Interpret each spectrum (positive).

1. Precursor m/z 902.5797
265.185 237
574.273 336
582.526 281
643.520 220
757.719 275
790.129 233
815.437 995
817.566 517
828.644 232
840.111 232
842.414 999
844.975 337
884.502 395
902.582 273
Tentative composition C47H85NO13P+. A better scan would help confirm this. Some main peaks are unassigned, so the spectrum may be mixed. Observed at 914 s.

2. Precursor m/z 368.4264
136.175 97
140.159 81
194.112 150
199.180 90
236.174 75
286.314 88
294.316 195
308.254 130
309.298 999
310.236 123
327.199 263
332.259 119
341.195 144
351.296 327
Tentative composition C25H54N+. A better scan would help confirm this. Some main peaks are unassigned, so the spectrum may be mixed. Observed at 937 s.

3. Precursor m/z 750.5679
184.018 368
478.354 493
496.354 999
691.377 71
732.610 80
Tentative composition C40H81NO9P+. Class: Glycerophospholipids. A better scan would help confirm this. Observed at 922 s.

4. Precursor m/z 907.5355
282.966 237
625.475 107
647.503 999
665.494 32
Ion C47H81NaO13P+, likely [M+Na]+ of C47H81O13P; structure open. Class: Glycerophospholipids. A better scan would help confirm this. Observed at 916 s.
Peak formulas, by exact mass: 625.475 = C38H67NaO3P+

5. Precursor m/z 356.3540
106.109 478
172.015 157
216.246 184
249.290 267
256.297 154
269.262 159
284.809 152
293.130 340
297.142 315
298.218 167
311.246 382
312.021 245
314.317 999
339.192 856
Ion formula C22H46NO2+; adduct and structure open. A better scan would help confirm this. Some main peaks are unassigned, so the spectrum may be mixed. Observed at 921 s.

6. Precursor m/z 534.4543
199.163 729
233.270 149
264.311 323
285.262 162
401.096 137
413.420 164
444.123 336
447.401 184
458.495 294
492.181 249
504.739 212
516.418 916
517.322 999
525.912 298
Tentative composition C33H60NO4+. A better scan would help confirm this. Some main peaks are unassigned, so the spectrum may be mixed. Observed at 920 s.

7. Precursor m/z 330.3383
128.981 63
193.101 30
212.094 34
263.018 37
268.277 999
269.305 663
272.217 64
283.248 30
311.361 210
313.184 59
Tentative composition C20H44NO2+. A better scan would help confirm this. Observed at 901 s.
Chance of each structure for C20H40O2 [M+NH4]+: eicosanoate, CCCCCCCCCCCCCCCCCCCC(=O)O: 8%; something else: 92%

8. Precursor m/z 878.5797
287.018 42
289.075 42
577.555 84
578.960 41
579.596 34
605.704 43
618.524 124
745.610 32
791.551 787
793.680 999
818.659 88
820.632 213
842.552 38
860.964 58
Tentative composition C45H85NO13P+. A better scan would help confirm this. Some main peaks are unassigned, so the spectrum may be mixed. Observed at 940 s.

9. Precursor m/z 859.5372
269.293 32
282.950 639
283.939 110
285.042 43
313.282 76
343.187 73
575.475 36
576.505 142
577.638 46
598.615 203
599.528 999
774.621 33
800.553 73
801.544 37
Tentative composition C45H80O13P+. Observed at 911 s.
Peak formulas, by exact mass: 282.950 = C6H4O11P+; 599.528 = C36H71O6+

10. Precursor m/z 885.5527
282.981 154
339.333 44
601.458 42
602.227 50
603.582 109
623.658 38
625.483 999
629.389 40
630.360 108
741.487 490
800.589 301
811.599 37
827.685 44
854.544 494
Likely the lipid PI 38:5 (C47H81O13P, [M+H]+). A better scan would help confirm this. Observed at 930 s.
Peak formulas, by exact mass: 625.483 = C33H70O8P+; 741.487 = C44H70O7P+

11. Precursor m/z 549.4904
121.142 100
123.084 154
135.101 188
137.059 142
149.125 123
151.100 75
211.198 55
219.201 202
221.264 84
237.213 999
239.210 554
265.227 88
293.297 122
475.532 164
Ion formula C35H65O4+; adduct and structure open. A better scan would help confirm this. Some main peaks are unassigned, so the spectrum may be mixed. Observed at 891 s.

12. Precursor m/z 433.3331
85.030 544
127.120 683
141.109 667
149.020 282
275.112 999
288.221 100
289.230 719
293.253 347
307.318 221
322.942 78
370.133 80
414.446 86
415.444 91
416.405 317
Tentative composition C27H45O4+. A better scan would help confirm this. Some main peaks are unassigned, so the spectrum may be mixed. Observed at 883 s.

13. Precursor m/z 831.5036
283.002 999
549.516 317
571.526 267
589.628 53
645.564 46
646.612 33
Tentatively the lipid PI 32:1 (C41H77O13P, [M+Na]+). A better scan would help confirm this. Observed at 896 s.

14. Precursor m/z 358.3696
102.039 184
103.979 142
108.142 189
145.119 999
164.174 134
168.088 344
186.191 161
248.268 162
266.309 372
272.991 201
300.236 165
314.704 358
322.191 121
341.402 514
Tentative composition C22H48NO2+. A better scan would help confirm this. Some main peaks are unassigned, so the spectrum may be mixed. Observed at 888 s.

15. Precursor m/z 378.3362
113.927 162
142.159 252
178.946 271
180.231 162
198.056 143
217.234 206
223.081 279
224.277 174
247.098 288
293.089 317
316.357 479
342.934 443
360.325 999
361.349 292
Tentative composition C22H45NNaO2+. This ion alone may not settle the call. Some main peaks are unassigned, so the spectrum may be mixed. Observed at 889 s.

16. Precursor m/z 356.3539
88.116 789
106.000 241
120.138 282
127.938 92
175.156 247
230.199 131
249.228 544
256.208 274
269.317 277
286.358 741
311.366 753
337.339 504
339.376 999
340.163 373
Tentative composition C22H46NO2+. Some main peaks are unassigned, so the spectrum may be mixed. Observed at 890 s.

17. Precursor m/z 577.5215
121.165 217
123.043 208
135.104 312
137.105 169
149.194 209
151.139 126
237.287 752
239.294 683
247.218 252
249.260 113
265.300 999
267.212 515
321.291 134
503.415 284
Ion formula C37H69O4+; adduct and structure open. A better scan would help confirm this. Some main peaks are unassigned, so the spectrum may be mixed. Observed at 936 s.

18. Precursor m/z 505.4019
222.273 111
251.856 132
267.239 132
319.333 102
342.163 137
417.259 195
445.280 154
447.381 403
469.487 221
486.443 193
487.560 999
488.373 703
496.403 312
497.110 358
Tentative composition C30H53N2O4+. A better scan would help confirm this. Some main peaks are unassigned, so the spectrum may be mixed. Observed at 909 s.

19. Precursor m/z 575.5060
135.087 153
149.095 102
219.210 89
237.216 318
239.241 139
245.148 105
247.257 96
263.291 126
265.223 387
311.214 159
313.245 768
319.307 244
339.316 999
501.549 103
Tentative composition C37H67O4+. A better scan would help confirm this. Some main peaks are unassigned, so the spectrum may be mixed. Observed at 934 s.

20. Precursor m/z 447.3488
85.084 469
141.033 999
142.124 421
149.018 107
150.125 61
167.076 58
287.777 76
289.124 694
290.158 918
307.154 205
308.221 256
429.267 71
Tentative composition C28H47O4+. A better scan would help confirm this. Some main peaks are unassigned, so the spectrum may be mixed. Observed at 943 s.

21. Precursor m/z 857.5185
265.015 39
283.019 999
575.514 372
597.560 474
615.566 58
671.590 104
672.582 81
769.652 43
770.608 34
Tentative composition C43H79NaO13P+. Observed at 910 s.

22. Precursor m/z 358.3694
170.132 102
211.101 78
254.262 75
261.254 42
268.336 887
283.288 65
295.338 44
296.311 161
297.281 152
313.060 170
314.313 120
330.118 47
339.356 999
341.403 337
Tentative composition C22H48NO2+. Some main peaks are unassigned, so the spectrum may be mixed. Observed at 939 s.

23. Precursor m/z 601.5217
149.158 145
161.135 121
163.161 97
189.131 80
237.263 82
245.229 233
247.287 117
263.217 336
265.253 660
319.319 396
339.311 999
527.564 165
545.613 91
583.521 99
Tentative composition C39H69O4+. Some main peaks are unassigned, so the spectrum may be mixed. Observed at 944 s.

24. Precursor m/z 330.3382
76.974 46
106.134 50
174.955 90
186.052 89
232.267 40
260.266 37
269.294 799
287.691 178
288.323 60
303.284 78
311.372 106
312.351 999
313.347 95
Tentative composition C20H44NO2+. A better scan would help confirm this. Some main peaks are unassigned, so the spectrum may be mixed. Observed at 942 s.

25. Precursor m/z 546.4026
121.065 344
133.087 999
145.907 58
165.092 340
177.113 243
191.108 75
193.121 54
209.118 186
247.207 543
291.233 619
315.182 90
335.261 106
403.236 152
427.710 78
Tentatively CCCCCCCCCc1ccc(OCCOCCOCCOCCOCCOCCOCCO)cc1 or a related isomer (C29H52O8, [M+NH4]+). Observed at 884 s.
Chance of each structure for C29H52O8 [M+NH4]+: CCCCCCCCCc1ccc(OCCOCCOCCOCCOCCOCCOCCO)cc1: 21%; CCCCCCC(C)(C)c1ccc(OCCOCCOCCOCCOCCOCCOCCO)cc1: 17%; something else: 62%
Peak formulas, by exact mass: 121.065 = C8H9O+; 165.092 = C10H13O2+; 191.108 = C12H15O2+; 209.118 = C12H17O3+; 247.207 = C17H27O+; 291.233 = C19H31O2+; 315.182 = C16H27O6+; 403.236 = C20H35O8+

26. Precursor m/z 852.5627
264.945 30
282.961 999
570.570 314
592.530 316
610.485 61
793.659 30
Tentative composition C43H83NO13P+. A better scan would help confirm this. Some main peaks are unassigned, so the spectrum may be mixed. Observed at 944 s.

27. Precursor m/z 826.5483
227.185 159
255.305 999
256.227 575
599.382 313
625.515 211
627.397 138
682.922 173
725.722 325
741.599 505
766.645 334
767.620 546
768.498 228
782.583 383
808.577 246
Tentative composition C41H81NO13P+. This ion alone may not settle the call. Observed at 895 s.

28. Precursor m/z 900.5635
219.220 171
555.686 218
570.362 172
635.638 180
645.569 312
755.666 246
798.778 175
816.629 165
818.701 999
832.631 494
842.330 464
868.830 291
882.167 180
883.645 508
Tentative composition C47H83NO13P+. A better scan would help confirm this. Some main peaks are unassigned, so the spectrum may be mixed. Observed at 882 s.

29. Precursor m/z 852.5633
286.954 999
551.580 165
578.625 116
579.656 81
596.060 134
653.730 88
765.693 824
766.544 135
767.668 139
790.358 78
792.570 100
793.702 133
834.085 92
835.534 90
Tentative composition C43H83NO13P+. This ion alone may not settle the call. Some main peaks are unassigned, so the spectrum may be mixed. Observed at 909 s.

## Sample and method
Organism or sample type: Homo sapiens
MS platform: LTQ Orbitrap Velos
Preparation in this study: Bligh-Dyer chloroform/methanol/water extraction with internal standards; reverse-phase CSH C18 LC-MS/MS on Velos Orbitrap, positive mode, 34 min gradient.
Run details: strain: HEK293T; time: 48 h; material: cells; treatment: viral protein orf10 plasmid
Data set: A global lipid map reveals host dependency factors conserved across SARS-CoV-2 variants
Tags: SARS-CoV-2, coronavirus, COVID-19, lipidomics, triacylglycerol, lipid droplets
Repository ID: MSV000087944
